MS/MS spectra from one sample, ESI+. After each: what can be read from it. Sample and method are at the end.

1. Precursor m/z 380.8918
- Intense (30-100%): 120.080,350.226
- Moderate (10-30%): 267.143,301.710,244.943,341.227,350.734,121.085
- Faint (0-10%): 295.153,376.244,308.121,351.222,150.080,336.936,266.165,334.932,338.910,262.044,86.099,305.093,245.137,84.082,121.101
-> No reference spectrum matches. Formula: undetermined. Low-mass fragments fit 121.101 C9H13+, 120.080 C8H10N+. Possible markers: 120.080 (phenylalanine immonium). Eluted at 163 s.

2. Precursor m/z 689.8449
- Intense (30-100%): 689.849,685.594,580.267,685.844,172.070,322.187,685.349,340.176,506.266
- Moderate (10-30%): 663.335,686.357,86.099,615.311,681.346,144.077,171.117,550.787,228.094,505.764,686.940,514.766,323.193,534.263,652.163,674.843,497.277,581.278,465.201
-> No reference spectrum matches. Formula: undetermined. Low-mass fragments fit 171.117 C13H15+, 144.077 C5H10N3O2+. Eluted at 170 s.

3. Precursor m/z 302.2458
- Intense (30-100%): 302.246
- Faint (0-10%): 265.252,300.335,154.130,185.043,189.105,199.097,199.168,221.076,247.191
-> Composition C18H33NNaO+; not identified further. This ion alone may not settle the call. Eluted at 299 s.

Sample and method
Species: Homo sapiens
Instrument: maXis
Study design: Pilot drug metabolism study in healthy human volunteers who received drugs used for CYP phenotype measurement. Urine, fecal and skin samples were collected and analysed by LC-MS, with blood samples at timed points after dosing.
Title: DrugMetabolism
Repository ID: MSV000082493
